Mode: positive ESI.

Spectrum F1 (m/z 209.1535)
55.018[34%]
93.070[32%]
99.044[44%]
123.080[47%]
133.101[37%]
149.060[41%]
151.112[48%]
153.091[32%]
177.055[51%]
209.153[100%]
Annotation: C13H21O2+; most likely C13H20O2 as [M+H]+. No structure assigned. Confidence 0.75. Retention time: 339 s.
Annotated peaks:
  55.018: C3H3O+ (loss of C10H18O)
  93.070: C7H9+ (loss of C6H12O2)
  99.044: C5H7O2+ (loss of C8H14)
  123.080: C8H11O+ (loss of C5H10O)
  133.101: C10H13+ (loss of C3H8O2)
  151.112: C10H15O+ (loss of C3H6O)
  153.091: C9H13O2+ (loss of C4H8)
  209.153: precursor
Possible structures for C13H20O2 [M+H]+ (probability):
  21% CC(=O)C=CC12OC1(C)CCCC2(C)C
  9% 3,5,5-trimethyl-4-(3-oxobutyl)cyclohex-2-en-1-one, CC(=O)CCC1C(C)=CC(=O)CC1(C)C
  70% something else

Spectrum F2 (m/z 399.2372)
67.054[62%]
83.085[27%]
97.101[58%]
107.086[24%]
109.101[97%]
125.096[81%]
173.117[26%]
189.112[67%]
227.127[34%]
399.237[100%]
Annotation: C21H35O7+; most likely C21H34O7 as [M+H]+. No structure assigned. Confidence 0.87. Retention time: 343 s.
Annotated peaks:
  67.054: C5H7+
  83.085: C6H11+
  97.101: C7H13+
  107.086: C8H11+
  109.101: C8H13+
  173.117: C9H17O3+
  189.112: C9H17O4+
  227.127: C12H19O4+ (loss of C9H16O3)
  399.237: precursor

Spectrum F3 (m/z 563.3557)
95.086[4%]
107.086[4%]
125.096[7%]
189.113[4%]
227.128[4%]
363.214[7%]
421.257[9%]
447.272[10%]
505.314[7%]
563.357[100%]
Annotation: C30H52NaO8+; most likely C30H52O8 as [M+Na]+. No structure assigned. This scan alone may not settle the call. Confidence 0.91. Retention time: 346 s.
Annotated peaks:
  95.086: C7H11+
  107.086: C8H11+
  189.113: C9H17O4+
  227.128: C12H19O4+
  363.214: C19H32NaO5+
  447.272: C24H40NaO6+ (loss of C6H12O2)
  563.357: precursor

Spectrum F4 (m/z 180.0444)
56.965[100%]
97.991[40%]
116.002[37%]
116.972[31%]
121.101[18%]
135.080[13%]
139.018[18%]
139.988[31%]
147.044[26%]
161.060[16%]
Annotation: No confident formula. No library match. Retention time: 347 s.

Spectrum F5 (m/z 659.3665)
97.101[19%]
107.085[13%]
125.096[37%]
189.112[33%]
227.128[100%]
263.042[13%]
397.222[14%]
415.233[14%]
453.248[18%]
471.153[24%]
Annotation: Low-mass fragments fit 107.085 C8H11+, 97.101 C7H13+. No confident formula. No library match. Retention time: 348 s.

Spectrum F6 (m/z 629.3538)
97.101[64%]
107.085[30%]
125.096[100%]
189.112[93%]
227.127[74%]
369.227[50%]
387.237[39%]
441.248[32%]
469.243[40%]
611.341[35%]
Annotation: Formula candidates: C32H53O12+ (score 0.73, explains 100%); C33H49N4O8+ (score 0.26, explains 95%). The first would be C32H52O12 as [M+H]+. Assuming C32H53O12+: assigned ions: 611.341 C32H51O11+, 469.243 C24H37O9+, 441.248 C23H37O8+, 387.237 C20H35O7+, 369.227 C20H33O6+, 227.127 C12H19O4+, 189.112 C9H17O4+, 107.085 C8H11+, 97.101 C7H13+. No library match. Retention time: 351 s.

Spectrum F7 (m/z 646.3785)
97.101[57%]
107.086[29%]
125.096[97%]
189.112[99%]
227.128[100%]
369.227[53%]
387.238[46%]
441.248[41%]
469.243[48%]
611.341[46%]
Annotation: Mass differences fit H2O + NH3 to 611.341. Formula candidates: C32H56NO12+ (score 0.64, explains 100%). The first would be C32H52O12 as [M+NH4]+. Assuming C32H56NO12+: fragment formulas: 611.341 C32H51O11+, 469.243 C24H37O9+, 441.248 C23H37O8+, 387.238 C20H35O7+, 369.227 C20H33O6+, 227.128 C12H19O4+, 189.112 C9H17O4+, 107.086 C8H11+, 97.101 C7H13+. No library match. Retention time: 351 s.

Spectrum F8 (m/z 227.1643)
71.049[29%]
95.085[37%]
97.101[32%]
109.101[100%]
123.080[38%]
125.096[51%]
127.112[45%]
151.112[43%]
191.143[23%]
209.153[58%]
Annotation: C13H23O3+; most likely C13H22O3 as [M+H]+. No structure assigned. Confidence 0.84. Retention time: 353 s.
Annotated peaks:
  71.049: C4H7O+ (loss of C9H16O2)
  95.085: C7H11+ (loss of C6H12O3)
  97.101: C7H13+ (loss of C6H10O3)
  109.101: C8H13+ (loss of C5H10O3)
  123.080: C8H11O+ (loss of C5H12O2)
  127.112: C8H15O+ (loss of C5H8O2)
  151.112: C10H15O+ (loss of C3H8O2)
  191.143: C13H19O+ (loss of 2 H2O)
  209.153: C13H21O2+ (loss of H2O)

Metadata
MS platform: Q Exactive
Sample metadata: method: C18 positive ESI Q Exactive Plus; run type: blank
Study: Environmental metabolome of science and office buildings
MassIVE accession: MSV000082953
